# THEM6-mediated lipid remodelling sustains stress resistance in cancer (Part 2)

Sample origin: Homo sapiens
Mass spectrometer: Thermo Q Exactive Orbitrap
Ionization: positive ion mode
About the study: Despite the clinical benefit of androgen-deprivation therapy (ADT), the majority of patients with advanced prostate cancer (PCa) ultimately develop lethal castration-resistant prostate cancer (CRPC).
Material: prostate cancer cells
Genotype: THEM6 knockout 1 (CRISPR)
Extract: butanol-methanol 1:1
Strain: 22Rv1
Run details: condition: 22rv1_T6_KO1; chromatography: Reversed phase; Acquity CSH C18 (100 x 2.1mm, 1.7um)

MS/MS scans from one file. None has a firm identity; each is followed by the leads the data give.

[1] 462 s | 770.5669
> 50 %: [184.0733 [C5H15NO4P+]]
What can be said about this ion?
Ion formula probably C43H81NO8P+.

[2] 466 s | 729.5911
> 50 %: [184.0733 [C5H15NO4P+]]
What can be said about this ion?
Lipid SM 36:2;O2 (C41H81N2O6P, [M+H]+); chains and positions are not fixed. Confidence 1.00.

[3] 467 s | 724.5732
≤ 15 %: [65.0532 250.2526 [C17H32N+] 309.8452 311.9739 408.4493 532.5090 [C35H66NO2+] 590.5482 [C38H72NO3+]]
15–50 %: [544.5071 [C36H66NO2+]]
> 50 %: [262.2528 [C18H32N+]]
What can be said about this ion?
Tentatively the lipid HexCer 36:3;O2 (C42H77NO8, [M+H]+). Confidence 0.59.

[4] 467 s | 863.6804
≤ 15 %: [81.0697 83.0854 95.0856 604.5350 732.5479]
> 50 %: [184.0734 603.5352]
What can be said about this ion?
Small ions: 95.0856 C7H11+, 81.0697 C6H9+. Formula: undetermined. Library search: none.

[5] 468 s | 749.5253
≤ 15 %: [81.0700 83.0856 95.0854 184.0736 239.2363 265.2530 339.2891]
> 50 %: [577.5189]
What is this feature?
Small ions: 95.0854 C7H11+, 83.0856 C6H11+, 81.0700 C6H9+. Formula: undetermined. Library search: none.

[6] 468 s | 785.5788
15–50 %: [185.0769 186.0772 207.9981 [C3H8NNaO6P+]]
> 50 %: [184.0732]
What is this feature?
Ion formula probably C41H83N2NaO8P+. This ion alone may not settle the call. Confidence 0.80.

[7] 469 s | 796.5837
≤ 15 %: [162.9557]
> 50 %: [184.0732 [C5H15NO4P+]]
What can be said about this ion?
Ion formula probably C45H83NO8P+.

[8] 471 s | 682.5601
≤ 15 %: [252.2682 [C17H34N+] 282.2787 [C18H36NO+] 502.4990 [C34H64NO+] 504.5139 [C34H66NO+] 520.5115 682.5600 [C40H76NO7+ precursor]]
> 50 %: [264.2684 [C18H34N+]]
Which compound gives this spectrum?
Likely the lipid HexCer 34:1;O2 (C40H77NO8, [M+H-H2O]+). Confidence 0.81.

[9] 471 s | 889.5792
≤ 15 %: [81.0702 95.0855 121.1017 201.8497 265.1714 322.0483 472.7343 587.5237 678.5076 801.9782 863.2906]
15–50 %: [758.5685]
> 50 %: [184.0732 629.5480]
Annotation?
Small ions: 121.1017 C9H13+, 81.0702 C6H9+. Formula: undetermined. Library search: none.

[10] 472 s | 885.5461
≤ 15 %: [78.7058 80.1931 89.3390 114.5713 128.4704 836.1369]
15–50 %: [603.5367 [C39H71O4+]]
> 50 %: [283.0179 [C6H13NaO9P+]]
Identity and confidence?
Likely the lipid PI 36:2 (C45H83O13P, [M+Na]+). Confidence 0.81.

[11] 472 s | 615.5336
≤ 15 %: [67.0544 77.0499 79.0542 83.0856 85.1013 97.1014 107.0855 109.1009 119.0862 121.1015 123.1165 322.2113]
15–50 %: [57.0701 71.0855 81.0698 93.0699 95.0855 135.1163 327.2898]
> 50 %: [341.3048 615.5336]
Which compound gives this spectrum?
Candidate ion formulas, none certain: C40H71O4+ (score 0.63, explains 94%). If right, neutral C40H70O4, [M+H]+. Assuming C40H71O4+: assigned ions: 341.3048 C21H41O3+, 327.2898 C20H39O3+, 135.1163 C10H15+, 123.1165 C9H15+, 121.1015 C9H13+, 119.0862 C9H11+, 109.1009 C8H13+, 107.0855 C8H11+, 97.1014 C7H13+, 95.0855 C7H11+, 93.0699 C7H9+, 85.1013 C6H13+, 83.0856 C6H11+, 81.0698 C6H9+, 79.0542 C6H7+, 71.0855 C5H11+, 67.0544 C5H7+, 57.0701 C4H9+. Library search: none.

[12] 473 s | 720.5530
> 50 %: [184.0733 [C5H15NO4P+]]
Which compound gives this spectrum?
Composition C39H79NO8P+; not identified further. Class: Glycerophospholipids. Confidence 0.99.

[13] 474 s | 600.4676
≤ 15 %: [541.2897]
15–50 %: [415.2535 [C18H39O10+] 431.3879]
> 50 %: [89.0598 [C4H9O2+] 133.0859 [C6H13O3+] 177.1127 [C8H17O4+]]
Which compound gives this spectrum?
[M+NH4]+ of C30H62O10; probably Polidocanol, CCCCCCCCCCCCOCCOCCOCCOCCOCCOCCOCCOCCOCCO or a near isomer. Confidence 0.71.
Structure candidates for C30H62O10 [M+NH4]+, most likely first: Polidocanol, CCCCCCCCCCCCOCCOCCOCCOCCOCCOCCOCCOCCOCCO (0.71); something else (0.29)

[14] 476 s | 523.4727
15–50 %: [71.0856 [C5H11+] 180.9023 414.9561]
> 50 %: [57.0702 [C4H9+] 85.1011 [C6H13+] 95.0856 [C7H11+] 109.1009 [C8H13+] 166.2056 193.9070 211.2052 [C14H27O+] 348.1430]
What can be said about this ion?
Ion formula probably C33H63O4+. Confidence 0.83.

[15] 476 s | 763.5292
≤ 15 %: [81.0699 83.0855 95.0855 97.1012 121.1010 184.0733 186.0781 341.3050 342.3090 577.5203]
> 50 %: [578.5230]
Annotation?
Ion formula probably C40H77NO10P+. The selected precursor is its M+1 isotope peak.

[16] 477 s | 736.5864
≤ 15 %: [187.0809]
15–50 %: [185.0768 186.0777]
> 50 %: [184.0733 [C5H15NO4P+]]
Annotation?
Tentatively the lipid PC O-32:0;O (C40H82NO8P, [M+H]+). Confidence 0.83.

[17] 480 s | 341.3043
≤ 15 %: [57.0701 [C4H9+] 72.8840 83.0856 [C6H11+] 123.1171 [C9H15+] 181.8911]
> 50 %: [341.3052 [C21H41O3+ precursor]]
What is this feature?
Ion formula probably C21H41O3+. Confidence 0.79.

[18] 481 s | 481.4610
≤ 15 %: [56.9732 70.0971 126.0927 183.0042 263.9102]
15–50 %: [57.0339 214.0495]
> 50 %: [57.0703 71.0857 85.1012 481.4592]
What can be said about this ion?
Small ions: 85.1012 C6H13+, 71.0857 C5H11+, 57.0703 C4H9+, 57.0339 C3H5O+. Formula: undetermined. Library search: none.

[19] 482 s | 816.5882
> 50 %: [184.0732 [C5H15NO4P+]]
What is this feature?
Ion formula probably C48H83NO7P+. This ion alone may not settle the call. Confidence 0.59.

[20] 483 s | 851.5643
≤ 15 %: [66.0291 184.0740 190.1436 373.1046 [C16H22O8P+] 518.2487]
> 50 %: [591.5334 [C38H71O4+]]
Which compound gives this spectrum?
Likely the lipid PI 35:1 (C44H83O13P, [M+H]+). Confidence 0.80.

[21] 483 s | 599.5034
15–50 %: [57.0704 [C4H9+] 67.0545 [C5H7+] 85.1006 [C6H13+] 95.0856 [C7H11+] 312.1550]
> 50 %: [313.2739 [C19H37O3+] 599.5010 [C37H68NaO4+ precursor]]
Best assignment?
Ion formula probably C37H68NaO4+. This ion alone may not settle the call. Confidence 0.74.

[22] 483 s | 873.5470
≤ 15 %: [68.9889 74.9883 77.8927 95.0095 [C3H4NaO2+] 134.9787 220.9128 591.5344 609.5908 702.8036 743.1661]
> 50 %: [283.0186 [C6H13NaO9P+]]
Annotation?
Likely the lipid PI 35:1 (C44H83O13P, [M+Na]+). Confidence 0.80.
